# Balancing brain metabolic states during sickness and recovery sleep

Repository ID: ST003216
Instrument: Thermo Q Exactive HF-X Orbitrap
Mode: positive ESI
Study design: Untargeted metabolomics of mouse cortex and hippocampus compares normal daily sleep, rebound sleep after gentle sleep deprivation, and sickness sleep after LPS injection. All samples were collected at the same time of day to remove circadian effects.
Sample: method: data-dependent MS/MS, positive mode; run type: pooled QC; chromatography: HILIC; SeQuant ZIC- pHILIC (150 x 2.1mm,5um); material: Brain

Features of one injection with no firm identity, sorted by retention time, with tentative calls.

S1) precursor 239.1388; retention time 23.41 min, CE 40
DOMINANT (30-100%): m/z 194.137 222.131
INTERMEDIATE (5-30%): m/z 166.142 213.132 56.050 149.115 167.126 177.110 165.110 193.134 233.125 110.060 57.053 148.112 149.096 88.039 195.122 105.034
Losses from the precursor: CH2O2 to 193.134. Best ion formula, uncertain: C12H19N2O3+. This ion alone may not settle the call. Some main peaks are unassigned, so the spectrum may be mixed.

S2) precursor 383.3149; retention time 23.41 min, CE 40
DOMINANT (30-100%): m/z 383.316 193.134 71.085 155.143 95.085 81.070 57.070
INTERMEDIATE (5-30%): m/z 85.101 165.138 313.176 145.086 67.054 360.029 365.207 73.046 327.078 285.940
Best ion formula, uncertain: C23H43O4+. May be an in-source fragment.

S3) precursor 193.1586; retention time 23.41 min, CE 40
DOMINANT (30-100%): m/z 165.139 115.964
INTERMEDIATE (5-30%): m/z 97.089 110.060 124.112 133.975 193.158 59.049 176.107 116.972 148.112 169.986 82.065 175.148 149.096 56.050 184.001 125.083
Likely formula C13H20O ([M+H]+, ion C13H21O+). Some main peaks are unassigned, so the spectrum may be mixed. The spectrum may be mixed.

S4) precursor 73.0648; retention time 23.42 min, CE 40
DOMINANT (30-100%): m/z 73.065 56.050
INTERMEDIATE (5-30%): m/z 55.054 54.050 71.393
Losses from the precursor: H2O to 55.054. Likely formula C4H8O ([M+H]+, ion C4H9O+).

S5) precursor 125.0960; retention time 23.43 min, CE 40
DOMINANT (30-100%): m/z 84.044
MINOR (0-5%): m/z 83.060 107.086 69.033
Best ion formula, uncertain: C8H13O+. The spectrum may be mixed.

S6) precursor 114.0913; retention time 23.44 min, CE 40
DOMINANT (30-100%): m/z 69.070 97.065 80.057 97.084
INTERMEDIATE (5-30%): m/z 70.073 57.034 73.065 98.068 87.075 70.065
Losses from the precursor: NH3 to 97.065, CH3NO to 69.070. Likely formula C6H11NO ([M+H]+, ion C6H12NO+).

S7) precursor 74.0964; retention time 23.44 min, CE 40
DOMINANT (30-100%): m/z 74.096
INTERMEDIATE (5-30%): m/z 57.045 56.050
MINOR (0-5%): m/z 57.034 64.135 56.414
Best ion formula, uncertain: C4H12N+. May be an in-source fragment. The spectrum may be mixed.

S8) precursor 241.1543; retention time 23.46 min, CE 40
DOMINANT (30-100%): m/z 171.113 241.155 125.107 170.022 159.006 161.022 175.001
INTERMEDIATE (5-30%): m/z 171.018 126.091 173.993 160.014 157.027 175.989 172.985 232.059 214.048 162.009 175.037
Best ion formula, uncertain: C12H21N2O3+. The spectrum may be mixed.

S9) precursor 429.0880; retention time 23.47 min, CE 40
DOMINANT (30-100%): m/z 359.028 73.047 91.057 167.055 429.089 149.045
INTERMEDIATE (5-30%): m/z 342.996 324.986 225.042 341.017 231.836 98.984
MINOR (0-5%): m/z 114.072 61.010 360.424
Reads as siloxane background ion.

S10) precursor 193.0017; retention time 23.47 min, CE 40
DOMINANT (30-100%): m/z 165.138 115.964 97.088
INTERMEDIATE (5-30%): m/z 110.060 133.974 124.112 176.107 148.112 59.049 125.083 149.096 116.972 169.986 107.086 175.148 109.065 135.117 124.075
Unassigned. The spectrum may be mixed.

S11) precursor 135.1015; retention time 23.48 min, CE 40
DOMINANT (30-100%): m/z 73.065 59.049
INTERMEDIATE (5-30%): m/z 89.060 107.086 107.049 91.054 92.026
Losses from the precursor: C2H6O to 89.060. [M+H]+ of C6H14O3; a weak lead is 2-(2-Ethoxyethoxy)ethanol, CCOCCOCCO or something close to it. Likely class: Organooxygen compounds.
Chance of each structure for C6H14O3 [M+H]+: 44% 2-(2-Ethoxyethoxy)ethanol, CCOCCOCCO; 56% none of these

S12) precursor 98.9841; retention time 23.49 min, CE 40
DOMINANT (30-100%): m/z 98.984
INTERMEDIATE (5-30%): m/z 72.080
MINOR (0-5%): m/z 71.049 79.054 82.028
Best ion formula, uncertain: C2H4KO2+. May be an in-source fragment. The spectrum may be mixed.

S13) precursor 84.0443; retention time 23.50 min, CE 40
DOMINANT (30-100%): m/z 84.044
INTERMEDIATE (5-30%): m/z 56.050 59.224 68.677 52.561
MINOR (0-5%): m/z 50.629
Losses from the precursor: CO to 56.050. Composition C4H6NO+; not identified further. May be an in-source fragment.

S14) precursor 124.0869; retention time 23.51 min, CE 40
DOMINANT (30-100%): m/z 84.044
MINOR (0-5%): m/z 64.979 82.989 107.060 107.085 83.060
Best ion formula, uncertain: C6H10N3+. Some main peaks are unassigned, so the spectrum may be mixed.

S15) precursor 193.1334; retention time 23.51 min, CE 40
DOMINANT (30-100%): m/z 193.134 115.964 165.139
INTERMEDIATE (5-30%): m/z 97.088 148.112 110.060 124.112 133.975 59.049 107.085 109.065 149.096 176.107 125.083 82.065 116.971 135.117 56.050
Losses from the precursor: CO to 165.139. Composition C11H17N2O+; not identified further. The spectrum may be mixed.

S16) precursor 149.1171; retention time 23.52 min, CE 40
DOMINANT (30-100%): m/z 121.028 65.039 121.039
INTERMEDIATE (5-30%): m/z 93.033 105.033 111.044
Best ion formula, uncertain: C7H17O3+. The spectrum may be mixed.

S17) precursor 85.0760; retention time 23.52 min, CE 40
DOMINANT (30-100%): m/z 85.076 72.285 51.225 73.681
Best ion formula, uncertain: C4H9N2+. This ion alone may not settle the call.

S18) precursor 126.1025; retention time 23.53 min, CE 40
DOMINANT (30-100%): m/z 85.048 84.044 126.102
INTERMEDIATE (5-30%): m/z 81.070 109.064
Best ion formula, uncertain: C6H12N3+.

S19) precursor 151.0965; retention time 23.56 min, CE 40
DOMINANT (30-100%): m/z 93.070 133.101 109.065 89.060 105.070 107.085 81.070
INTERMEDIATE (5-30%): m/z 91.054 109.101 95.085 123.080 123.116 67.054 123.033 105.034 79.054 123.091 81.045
Likely formula C6H14O4 ([M+H]+, ion C6H15O4+). Some main peaks are unassigned, so the spectrum may be mixed. The spectrum may be mixed.

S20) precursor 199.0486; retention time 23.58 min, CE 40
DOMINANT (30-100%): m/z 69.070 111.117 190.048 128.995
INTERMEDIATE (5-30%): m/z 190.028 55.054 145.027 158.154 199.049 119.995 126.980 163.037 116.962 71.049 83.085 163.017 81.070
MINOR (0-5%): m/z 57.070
No annotation. The spectrum may be mixed.

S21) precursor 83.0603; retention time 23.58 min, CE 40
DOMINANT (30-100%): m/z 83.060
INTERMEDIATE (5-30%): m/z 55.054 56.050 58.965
Losses from the precursor: HCN to 56.050. Likely formula C4H6N2 ([M+H]+, ion C4H7N2+).

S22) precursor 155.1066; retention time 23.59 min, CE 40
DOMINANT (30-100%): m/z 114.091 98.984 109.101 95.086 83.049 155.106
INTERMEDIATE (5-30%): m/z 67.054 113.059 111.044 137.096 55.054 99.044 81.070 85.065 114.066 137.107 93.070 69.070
Losses from the precursor: CH2O2 to 109.101, C2H4O2 to 95.086. Likely formula C9H14O2 ([M+H]+, ion C9H15O2+). The spectrum may be mixed.

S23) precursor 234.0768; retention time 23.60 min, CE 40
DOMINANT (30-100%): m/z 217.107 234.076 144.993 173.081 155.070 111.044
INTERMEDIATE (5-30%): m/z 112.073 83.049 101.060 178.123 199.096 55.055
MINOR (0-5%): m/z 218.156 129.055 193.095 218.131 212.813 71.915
Best ion formula, uncertain: C7H17NNaO4S+. The spectrum may be mixed.

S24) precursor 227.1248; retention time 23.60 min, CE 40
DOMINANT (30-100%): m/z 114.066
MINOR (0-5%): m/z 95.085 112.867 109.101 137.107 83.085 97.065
Possibly a dimer of the ion at 114.066. Low-mass fragments fit 114.066 C4H8N3O+. Formula candidates: C8H15N6O2+, score 0.46.

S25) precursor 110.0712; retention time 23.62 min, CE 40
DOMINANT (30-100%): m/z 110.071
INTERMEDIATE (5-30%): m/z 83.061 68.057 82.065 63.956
Losses from the precursor: HCN to 83.061. Likely formula C5H7N3 ([M+H]+, ion C5H8N3+).
